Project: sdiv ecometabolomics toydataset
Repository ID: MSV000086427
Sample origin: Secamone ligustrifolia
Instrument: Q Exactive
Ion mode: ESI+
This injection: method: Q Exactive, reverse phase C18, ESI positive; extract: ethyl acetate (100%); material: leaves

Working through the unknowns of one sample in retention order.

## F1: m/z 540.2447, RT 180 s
# strong, > 10 %
91.0549 [C7H7+] 93.0704 [C7H9+] 105.0704 [C8H9+] 121.0651 [C8H9O+] 133.0652 [C9H9O+] 161.0601 [C10H9O2+] 175.1121 [C12H15O+] 181.0862 [C10H13O3+] 203.1069 [C13H15O2+] 221.1174 [C13H17O3+] 235.1328 249.1112 263.1279 [C15H19O4+] 281.1389 [C15H21O5+] 365.1757 [C23H25O4+] 383.1856 [C23H27O5+] 469.1859 [C26H29O8+ (H9NO3 lost)] 487.1963 [C26H31O9+ (2 H2O + NH3 lost)]
-> Likely formula C26H34O11 ([M+NH4]+, ion C26H38NO11+).

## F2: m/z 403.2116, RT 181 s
# strong, > 10 %
91.0548 [C7H7+] 105.0703 [C8H9+] 253.1428 309.1491 [C20H21O3+ (C3H10O3 lost)] 345.1696 403.2112 [C23H31O6+ precursor]
# weak, ≤ 10 %
71.0501 [C4H7O+] 123.0440 [C7H7O2+] 133.0649 [C9H9O+] 137.0959 [C9H13O+] 167.0706 [C9H11O3+] 175.0753 [C11H11O2+] 189.1273 [C13H17O+] 191.1427 205.0853 235.1324 237.0910 385.2033 [C23H29O5+ (H2O lost)]
-> Likely formula C23H30O6 ([M+H]+, ion C23H31O6+).

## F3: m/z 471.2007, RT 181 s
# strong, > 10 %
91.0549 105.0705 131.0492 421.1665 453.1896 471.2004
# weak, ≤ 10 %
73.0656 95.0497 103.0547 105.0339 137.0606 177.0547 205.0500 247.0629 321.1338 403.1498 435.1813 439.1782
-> By mass alone: 137.0606 C8H9O2+, 105.0705 C8H9+, 103.0547 C8H7+, 95.0497 C6H7O+, 91.0549 C7H7+, 73.0656 C4H9O+. Often a marker: 91.0549 (benzyl or tropylium); isomers are possible.

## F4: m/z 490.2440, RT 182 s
# strong, > 10 %
105.0703 [C8H9+] 247.1327 277.1436 [C16H21O4+] 279.1591 [C16H23O4+] 323.1492 [C17H23O6+]
# weak, ≤ 10 %
91.0549 [C7H7+] 131.0491 133.0644 153.0548 [C8H9O3+] 181.0495 [C9H9O4+] 205.0862 [C12H13O3+] 221.0809 249.1491 [C15H21O3+] 261.1471 263.1276 264.1306 305.1378 455.2075 [C26H31O7+ (H2O + NH3 lost)]
-> Tentative composition C26H36NO8+.

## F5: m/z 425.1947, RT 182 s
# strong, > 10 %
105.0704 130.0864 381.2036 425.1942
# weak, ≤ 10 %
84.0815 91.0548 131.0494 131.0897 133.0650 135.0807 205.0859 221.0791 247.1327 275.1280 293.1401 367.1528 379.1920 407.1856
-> Neutral losses: H2O to 407.1856, CH2O2 to 379.1920. By mass alone: 135.0807 C9H11O+, 105.0704 C8H9+, 91.0548 C7H7+, 84.0815 C5H10N+. Often a marker: 91.0548 (benzyl or tropylium), 84.0815 (lysine or pipecolate immonium); isomers are possible.

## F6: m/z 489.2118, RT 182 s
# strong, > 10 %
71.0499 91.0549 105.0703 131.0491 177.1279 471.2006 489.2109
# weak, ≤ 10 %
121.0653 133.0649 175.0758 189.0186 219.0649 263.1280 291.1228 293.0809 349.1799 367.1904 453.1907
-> By mass alone: 121.0653 C8H9O+, 105.0703 C8H9+, 91.0549 C7H7+, 71.0499 C4H7O+. Often a marker: 91.0549 (benzyl or tropylium); isomers are possible.

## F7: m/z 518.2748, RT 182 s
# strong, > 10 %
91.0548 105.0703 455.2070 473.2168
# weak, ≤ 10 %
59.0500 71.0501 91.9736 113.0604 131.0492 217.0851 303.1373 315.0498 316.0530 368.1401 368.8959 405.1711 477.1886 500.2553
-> Tentative composition C28H40NO8+. A better scan would help confirm this.

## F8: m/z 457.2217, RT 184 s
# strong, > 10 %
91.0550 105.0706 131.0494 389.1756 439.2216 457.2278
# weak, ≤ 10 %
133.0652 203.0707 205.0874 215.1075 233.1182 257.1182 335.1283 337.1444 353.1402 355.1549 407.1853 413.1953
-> Candidate ion formulas, none certain: C26H33O7+ 0.73. If C26H33O7+: fragment formulas: 407.1853 C25H27O5+, 389.1756 C25H25O4+, 355.1549 C21H23O5+, 353.1402 C21H21O5+, 337.1444 C21H21O4+, 257.1182 C16H17O3+, 233.1182 C14H17O3+, 215.1075 C14H15O2+, 205.0874 C12H13O3+, 203.0707 C12H11O3+, 133.0652 C9H9O+, 131.0494 C9H7O+, 105.0706 C8H9+, 91.0550 C7H7+.

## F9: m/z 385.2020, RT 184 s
# strong, > 10 %
71.0502 [C4H7O+] 91.0551 [C7H7+] 105.0706 [C8H9+] 235.1336 [C14H19O3+] 253.1442 [C14H21O4+] 297.1495 [C19H21O3+ (C4H8O2 lost)] 309.1496 [C20H21O3+ (C3H8O2 lost)] 367.1919 [C23H27O4+ (H2O lost)] 385.2020 [C23H29O5+ precursor]
# weak, ≤ 10 %
133.0655 [C9H9O+] 137.0967 [C9H13O+] 163.0753 [C10H11O2+] 165.0917 [C10H13O2+] 175.0759 [C11H11O2+] 207.1385 [C13H19O2+] 217.1230 [C14H17O2+] 237.0919 [C16H13O2+] 349.1800 [C23H25O3+ (2 H2O lost)]
-> Tentative composition C23H29O5+.

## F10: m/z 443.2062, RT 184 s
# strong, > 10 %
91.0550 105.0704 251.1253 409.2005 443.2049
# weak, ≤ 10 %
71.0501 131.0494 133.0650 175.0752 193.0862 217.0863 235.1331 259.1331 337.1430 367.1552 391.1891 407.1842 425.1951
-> By mass alone: 105.0704 C8H9+, 91.0550 C7H7+, 71.0501 C4H7O+. Often a marker: 91.0550 (benzyl or tropylium); isomers are possible.

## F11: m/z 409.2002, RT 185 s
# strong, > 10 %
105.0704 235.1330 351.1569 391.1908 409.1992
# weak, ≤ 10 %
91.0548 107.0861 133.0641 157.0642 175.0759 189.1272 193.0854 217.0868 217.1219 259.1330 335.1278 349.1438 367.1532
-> Neutral losses: H2O to 391.1908. By mass alone: 105.0704 C8H9+, 91.0548 C7H7+.

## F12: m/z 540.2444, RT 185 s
# strong, > 10 %
91.0549 [C7H7+] 93.0705 [C7H9+] 105.0703 [C8H9+] 121.0650 [C8H9O+] 133.0649 [C9H9O+] 175.1120 [C12H15O+] 181.0861 [C10H13O3+] 203.1068 [C13H15O2+] 221.1171 231.1004 249.1121 263.1276 281.1383 [C15H21O5+] 337.1794 441.1908 [C25H29O7+ (CH9NO4 lost)] 469.1856 487.1958 505.2062
-> Likely formula C26H34O11 ([M+NH4]+, ion C26H38NO11+).

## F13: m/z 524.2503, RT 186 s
# strong, > 10 %
91.0550 [C7H7+] 105.0705 [C8H9+] 129.0703 [C10H9+] 133.0654 [C9H9O+] 203.1068 [C13H15O2+] 217.1231 [C14H17O2+] 219.0659 [C12H11O4+] 221.1178 [C13H17O3+] 233.0811 [C13H13O4+] 233.1177 [C14H17O3+] 261.1126 [C15H17O4+] 263.1280 [C15H19O4+] 307.1167 321.1334 [C17H21O6+] 325.1285 [C16H21O7+] 339.1440 [C17H23O7+] 471.2030 [C26H31O8+ (2 H2O + NH3 lost)] 489.2120 [C26H33O9+ (H2O + NH3 lost)]
-> Tentative composition C26H38NO10+. The call may need more than this one scan.
Structure candidates for C26H34O10 [M+NH4]+, most likely first: COc1cc(C2OC(c3ccc(OC4OC(CO)C(O)C(O)C4O)c(OC)c3)C(C)C2C)ccc1O, p=0.14 | none of these, p=0.86

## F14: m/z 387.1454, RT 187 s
# strong, > 10 %
91.0552 [C7H7+] 105.0708 [C8H9+] 125.0605 [C7H9O2+] 179.1075 [C11H15O2+] 197.1182 [C11H17O3+] 269.0822 [C16H13O4+] 291.1035 [C19H15O3+ (C2H8O4 lost)] 311.1649 323.1295 [C20H19O4+ (CH2O2 + H2O lost)] 329.1762 341.1395 [C20H21O5+ (CH2O2 lost)] 369.1350 [C21H21O6+ (H2O lost)] 387.1436 [C21H23O7+ precursor]
# weak, ≤ 10 %
175.0756 [C11H11O2+] 211.0244 [C9H7O6+] 223.0611 [C11H11O5+] 265.0715 [C13H13O6+] 293.1546
-> Tentative composition C21H23O7+. A better scan would help confirm this.

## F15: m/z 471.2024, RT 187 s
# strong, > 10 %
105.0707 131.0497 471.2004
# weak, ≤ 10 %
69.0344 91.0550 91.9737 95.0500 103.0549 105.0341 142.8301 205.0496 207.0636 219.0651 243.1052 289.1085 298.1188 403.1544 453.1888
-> By mass alone: 105.0707 C8H9+, 103.0549 C8H7+, 95.0500 C6H7O+, 91.0550 C7H7+, 69.0344 C4H5O+. Often a marker: 91.0550 (benzyl or tropylium); isomers are possible. Candidate ion formulas, none certain: C27H27N4O4+ 0.25.

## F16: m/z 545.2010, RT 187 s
# strong, > 10 %
413.1950 [C22H30NaO6+] 501.2114 [C25H34NaO9+ (CO2 lost)] 527.1913 [C26H32NaO10+ (H2O lost)] 545.2012 [C26H34NaO11+ precursor]
# weak, ≤ 10 %
105.0709 [C8H9+] 192.0400 [C8H9NaO4+•] 193.0482 [C8H10NaO4+] 222.0870 237.0745 [C10H14NaO5+] 252.0622 [C10H13NaO6+•] 253.0701 [C10H14NaO6+] 279.1216 [C13H20NaO5+] 321.1325 [C15H22NaO6+] 339.1433 [C15H24NaO7+] 395.1856 469.1857 483.1963 509.1811
-> Likely formula C26H34O11 ([M+Na]+, ion C26H34NaO11+). A better scan would help confirm this.

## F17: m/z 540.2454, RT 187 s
# strong, > 10 %
91.0552 [C7H7+] 105.0707 [C8H9+] 121.0655 [C8H9O+] 133.0655 [C9H9O+] 151.0764 [C9H11O2+] 177.1283 [C12H17O+] 221.1178 [C13H17O3+] 249.1138 [C14H17O4+] 281.1395 [C15H21O5+] 283.1337 [C18H19O3+] 337.1813 355.1921 [C22H27O4+] 469.1878 [C26H29O8+ (H9NO3 lost)] 487.1984 [C26H31O9+ (2 H2O + NH3 lost)]
# weak, ≤ 10 %
93.0710 [C7H9+] 131.0499 [C9H7O+] 161.0608 [C10H9O2+] 263.1293 [C15H19O4+]
-> Likely formula C26H34O11 ([M+NH4]+, ion C26H38NO11+).

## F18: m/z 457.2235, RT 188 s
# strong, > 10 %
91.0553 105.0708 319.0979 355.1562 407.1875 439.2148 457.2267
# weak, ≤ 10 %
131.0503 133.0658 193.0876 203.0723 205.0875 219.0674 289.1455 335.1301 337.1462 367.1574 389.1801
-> Neutral losses: H2O to 439.2148. By mass alone: 105.0708 C8H9+, 91.0553 C7H7+. Often a marker: 91.0553 (benzyl or tropylium); isomers are possible.

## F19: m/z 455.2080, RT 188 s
# strong, > 10 %
91.0553 [C7H7+] 105.0709 [C8H9+] 131.0499 [C9H7O+] 185.0605 [C12H9O2+] 219.0663 [C12H11O4+] 267.0656 [C16H11O4+] 273.1126 [C16H17O4+] 291.1244 [C16H19O5+] 321.1140 [C20H17O4+] 323.1521 339.1244 [C20H19O5+] 423.1811 [C25H27O6+ (CH4O lost)] 455.2090 [C26H31O7+ precursor]
# weak, ≤ 10 %
71.0502 [C4H7O+] 135.0450 [C8H7O2+] 153.0704 [C12H9+] 231.0663 [C13H11O4+] 353.1412 [C21H21O5+]
-> The ion is C26H31O7+. A better scan would help confirm this.

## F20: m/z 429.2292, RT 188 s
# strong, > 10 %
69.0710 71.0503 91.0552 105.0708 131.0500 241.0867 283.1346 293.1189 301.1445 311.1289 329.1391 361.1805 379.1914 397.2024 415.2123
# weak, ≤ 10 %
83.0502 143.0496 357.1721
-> By mass alone: 105.0708 C8H9+, 91.0552 C7H7+. Often a marker: 91.0552 (benzyl or tropylium); isomers are possible.

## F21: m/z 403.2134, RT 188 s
# strong, > 10 %
91.0553 [C7H7+] 105.0708 [C8H9+] 137.0970 [C9H13O+] 175.0764 [C11H11O2+] 385.2033 [C23H29O5+ (H2O lost)] 403.2123 [C23H31O6+ precursor]
# weak, ≤ 10 %
71.0503 [C4H7O+] 123.0816 [C8H11O+] 133.0656 [C9H9O+] 189.1287 [C13H17O+] 191.1436 [C13H19O+] 193.1234 [C12H17O2+] 207.1386 [C13H19O2+] 211.1344 [C12H19O3+] 235.1336 [C14H19O3+] 253.1445 [C14H21O4+] 283.1342 [C18H19O3+] 367.1928 [C23H27O4+ (2 H2O lost)]
-> Likely formula C23H30O6 ([M+H]+, ion C23H31O6+).

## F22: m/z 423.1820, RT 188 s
# strong, > 10 %
91.0553 [C7H7+] 105.0708 [C8H9+] 153.0554 [C8H9O3+] 203.1079 [C13H15O2+] 223.0611 [C11H11O5+] 255.1029 [C16H15O3+] 273.1134 [C16H17O4+] 355.1200 [C20H19O6+ (C5H8 lost)] 405.1717 [C25H25O5+ (H2O lost)] 423.1819 [C25H27O6+ precursor]
# weak, ≤ 10 %
83.0503 [C5H7O+] 125.0605 [C7H9O2+] 185.0607 [C12H9O2+] 209.0964 [C15H13O+] 291.1246 [C16H19O5+] 321.1133 [C20H17O4+] 339.1243 [C20H19O5+ (C5H8O lost)] 387.1612 [C25H23O4+ (2 H2O lost)]
-> Tentative composition C25H27O6+. A better scan would help confirm this.

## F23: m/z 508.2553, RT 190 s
# strong, > 10 %
91.0551 [C7H7+] 105.0705 [C8H9+] 111.0809 [C7H11O+] 133.0650 [C9H9O+] 139.0755 [C8H11O2+] 175.1121 [C12H15O+] 189.1277 [C13H17O+] 190.1354 [C13H18O+•] 191.1434 [C13H19O+] 217.1223 [C14H17O2+] 245.1174 [C15H17O3+] 305.1390 [C17H21O5+] 323.1494 [C17H23O6+] 367.1548 385.1645 423.1802 [C25H27O6+ (CH11NO3 lost)] 455.2072 [C26H31O7+ (2 H2O + NH3 lost)] 473.2180 [C26H33O8+ (H2O + NH3 lost)]
-> Likely formula C26H34O9 ([M+NH4]+, ion C26H38NO9+). A better scan would help confirm this.

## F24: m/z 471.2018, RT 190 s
# strong, > 10 %
91.0551 [C7H7+] 105.0707 [C8H9+] 131.0496 [C9H7O+] 133.0655 [C9H9O+] 161.0964 [C11H13O+] 259.1335 [C16H19O3+] 409.2023 [C25H29O5+ (CH2O3 lost)] 427.2130 [C25H31O6+ (CO2 lost)] 453.1947 471.2010 [C26H31O8+ precursor]
# weak, ≤ 10 %
103.0549 [C8H7+] 105.0342 [C7H5O+] 147.0449 [C9H7O2+] 189.0918 [C12H13O2+] 217.0871 [C13H13O3+] 231.1389 [C15H19O2+] 377.1750 [C24H25O4+ (C2H6O4 lost)] 435.1815 [C26H27O6+ (2 H2O lost)]
-> Likely formula C26H30O8 ([M+H]+, ion C26H31O8+).

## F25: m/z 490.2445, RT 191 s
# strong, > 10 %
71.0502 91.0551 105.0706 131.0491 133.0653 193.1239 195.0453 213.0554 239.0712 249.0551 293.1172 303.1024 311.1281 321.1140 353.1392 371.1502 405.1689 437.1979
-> By mass alone: 105.0706 C8H9+, 91.0551 C7H7+. Often a marker: 91.0551 (benzyl or tropylium); isomers are possible.
